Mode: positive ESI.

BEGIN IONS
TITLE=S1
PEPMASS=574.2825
121.068 46 C5H13OS+
412.325 150
413.325 52
434.302 222
435.305 49
436.314 57
494.324 999 C29H45NNaO4+ (loss of SO3)
495.327 417
496.333 62
537.324 54
574.278 48 C29H45NNaO7S+ (precursor)
END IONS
Best ion formula, uncertain: C29H45NNaO7S+. Another ion of the same compound would help confirm this. RT 377 s.

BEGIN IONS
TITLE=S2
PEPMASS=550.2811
120.957 78
147.117 27
156.103 37
161.134 65 C12H17+
180.102 41 C10H14NO2+
255.211 287 C19H27+
256.214 37
375.160 104 C19H28NaO4S+
376.162 24
405.276 53
412.320 66 C25H43NNaO2+
417.293 27
434.304 69
435.305 36
485.234 51
503.243 33
514.261 36
532.272 999 C27H43NNaO6S+ (loss of H2O)
533.274 391
534.274 114
535.276 28
550.282 160 C27H45NNaO7S+ (precursor)
END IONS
C27H45NNaO7S+; most likely C27H45NO7S as [M+Na]+. No structure assigned. Class: Steroids and steroid derivatives. Another ion of the same compound would help confirm this. RT 221 s.

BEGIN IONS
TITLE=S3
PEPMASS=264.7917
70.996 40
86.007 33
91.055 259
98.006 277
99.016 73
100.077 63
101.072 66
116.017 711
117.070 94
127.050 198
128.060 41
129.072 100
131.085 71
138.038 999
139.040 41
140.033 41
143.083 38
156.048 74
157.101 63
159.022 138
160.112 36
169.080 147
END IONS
Not annotated. RT 281 s.

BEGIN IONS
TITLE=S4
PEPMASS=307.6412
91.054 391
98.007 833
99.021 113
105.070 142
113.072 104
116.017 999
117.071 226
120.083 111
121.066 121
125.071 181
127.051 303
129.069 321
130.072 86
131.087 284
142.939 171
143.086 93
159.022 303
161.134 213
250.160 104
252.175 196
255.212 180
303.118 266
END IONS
Small ions: 105.070 C8H9+, 91.054 C7H7+. Commonly read as 91.054 (benzyl or tropylium), though other structures fit. RT 255 s.

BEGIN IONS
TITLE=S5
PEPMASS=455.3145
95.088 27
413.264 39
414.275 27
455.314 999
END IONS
Best ion formula, uncertain: C27H44NaO4+. RT 341 s.

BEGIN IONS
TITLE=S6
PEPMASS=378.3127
95.086 214 C7H11+
109.102 230 C8H13+
119.086 231 C9H11+
121.101 277 C9H13+
133.102 282 C10H13+
134.105 199
135.118 226 C10H15+
136.121 163
147.118 390 C11H15+
148.120 177
149.134 180
161.133 224 C12H17+
201.164 161 C15H21+
216.183 182
262.191 171
305.297 999 C20H37N2+ (loss of C2H3NO2)
306.299 265
332.308 492 C21H38N3+ (loss of CH2O2)
333.308 202
334.324 167 C21H40N3+ (loss of CO2)
358.284 778
378.312 652 C22H40N3O2+ (precursor)
END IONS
C22H40N3O2+; most likely C22H39N3O2 as [M+H]+. No structure assigned. Class: Carboxylic acids and derivatives. This scan alone may not settle the call. RT 328 s.
Ranked candidates for C22H39N3O2 [M+H]+: 16% CCCCCCCCCCCCCCCC1NC(C(=O)O)Cc2[nH]cnc21 (in silico) | 84% not listed

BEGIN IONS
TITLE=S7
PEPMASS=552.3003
142.938 71
161.097 108 C11H13O+
161.132 181 C12H17+
165.093 113
255.212 560 C19H27+
256.215 55
365.289 313 C23H41OS+
366.292 62
394.315 206
395.313 104
412.322 999 C27H42NO2+
413.327 401
414.327 91
454.334 163 C29H44NO3+ (loss of H2O4S)
472.342 640 C29H46NO4+ (loss of SO3)
473.346 228
474.348 60
492.284 223
493.290 55
534.288 67 C29H44NO6S+ (loss of H2O)
549.375 60
552.307 86 C29H46NO7S+ (precursor)
END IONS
C29H46NO7S+; most likely C29H45NO7S as [M+H]+. No structure assigned. RT 376 s.

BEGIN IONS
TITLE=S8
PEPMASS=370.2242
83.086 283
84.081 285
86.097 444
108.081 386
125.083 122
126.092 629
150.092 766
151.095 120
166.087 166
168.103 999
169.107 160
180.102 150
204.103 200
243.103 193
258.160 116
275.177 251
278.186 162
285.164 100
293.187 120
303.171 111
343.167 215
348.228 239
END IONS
Small ions: 150.092 C9H12NO+, 125.083 C5H9N4+, 108.081 C7H10N+, 86.097 C5H12N+, 84.081 C5H10N+, 83.086 C6H11+. Commonly read as 86.097 (leucine or isoleucine immonium), 84.081 (lysine or pipecolate immonium), though other structures fit. Formula candidates: C20H28N5O2+, score 0.14. RT 238 s.

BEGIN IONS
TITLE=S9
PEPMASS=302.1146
119.061 131 C7H7N2+
120.044 20
137.046 37
138.056 176 C7H8NO2+
147.056 25
148.063 65
149.072 999 C8H9N2O+
150.075 108
152.072 209 C8H10NO2+
153.079 253 C8H11NO2+•
154.085 23
165.067 182 C8H9N2O2+
166.073 37
302.114 73 C15H16N3O4+ (precursor)
END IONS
[M+H]+ of C15H15N3O4; best candidate, uncertain: Cc1ncc(CO)c(C=NNc2ccc(C(=O)O)cc2)c1O. RT 186 s.
Ranked candidates for C15H15N3O4 [M+H]+: 54% Cc1ncc(CO)c(C=NNc2ccc(C(=O)O)cc2)c1O | 6% Cc1ncc(CO)c(C=NN=Cc2ccc(O)c(O)c2)c1O | 4% Cc1ncc(CO)c(C=NNC(=O)c2ccc(O)cc2)c1O | 3% Cc1ncc(CO)c(C=NNc2cccc(C(=O)O)c2)c1O | 33% not listed

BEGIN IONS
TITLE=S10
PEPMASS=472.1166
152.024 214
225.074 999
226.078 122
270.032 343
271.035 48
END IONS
Formula candidates: C20H23N3NaO7S+, score 0.18. RT 37 s.

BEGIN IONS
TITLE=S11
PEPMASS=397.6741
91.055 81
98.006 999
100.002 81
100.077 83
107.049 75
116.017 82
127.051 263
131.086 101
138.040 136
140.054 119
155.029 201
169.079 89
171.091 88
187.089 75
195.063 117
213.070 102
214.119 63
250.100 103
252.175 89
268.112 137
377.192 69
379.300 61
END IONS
Small ions: 131.086 C10H11+, 127.051 C5H7N2O2+, 100.077 C5H10NO+, 100.002 C3H2NO3+, 91.055 C7H7+. RT 296 s.

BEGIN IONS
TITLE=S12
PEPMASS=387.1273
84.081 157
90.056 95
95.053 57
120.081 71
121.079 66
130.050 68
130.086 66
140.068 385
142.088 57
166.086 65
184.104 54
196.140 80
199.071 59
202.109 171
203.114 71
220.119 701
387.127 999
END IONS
Small ions: 142.088 C7H12NO2+, 130.050 C5H8NO3+, 120.081 C8H10N+, 90.056 C3H8NO2+, 84.081 C5H10N+. Commonly read as 84.081 (lysine or pipecolate immonium), though other structures fit. RT 31 s.

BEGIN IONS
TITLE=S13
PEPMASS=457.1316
152.023 33
212.090 28
220.107 30
270.036 29 C9H11NaO8+•
295.081 80 C12H16NaO7+
347.098 34
455.116 91
457.132 999 C18H26NaO12+ (precursor)
END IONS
C18H26NaO12+; most likely C18H26O12 as [M+Na]+. No structure assigned. This scan alone may not settle the call. RT 38 s.

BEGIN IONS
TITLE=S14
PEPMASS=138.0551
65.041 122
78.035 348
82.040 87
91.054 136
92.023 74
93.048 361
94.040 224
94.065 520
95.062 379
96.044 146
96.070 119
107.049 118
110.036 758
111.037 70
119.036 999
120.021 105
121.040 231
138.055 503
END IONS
Best ion formula, uncertain: C7H8NO2+. This scan alone may not settle the call. RT 16 s.

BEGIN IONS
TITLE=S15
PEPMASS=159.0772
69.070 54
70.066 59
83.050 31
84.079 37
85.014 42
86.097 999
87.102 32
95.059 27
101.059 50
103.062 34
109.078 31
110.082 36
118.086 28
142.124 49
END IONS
Small ions: 70.066 C4H8N+, 69.070 C5H9+. RT 15 s.

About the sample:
Organism or sample type: Homo sapiens
Acquired on: maXis
Preparation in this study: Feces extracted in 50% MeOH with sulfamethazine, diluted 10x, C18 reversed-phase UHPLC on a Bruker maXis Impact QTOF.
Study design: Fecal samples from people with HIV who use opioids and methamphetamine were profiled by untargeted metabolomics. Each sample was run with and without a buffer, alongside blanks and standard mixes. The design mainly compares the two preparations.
Method: C18 RP-UHPLC, Bruker maXis Impact
Treatment: no buffer
Clinical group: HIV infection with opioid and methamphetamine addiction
Extract: 50% methanol
Material: feces
Project: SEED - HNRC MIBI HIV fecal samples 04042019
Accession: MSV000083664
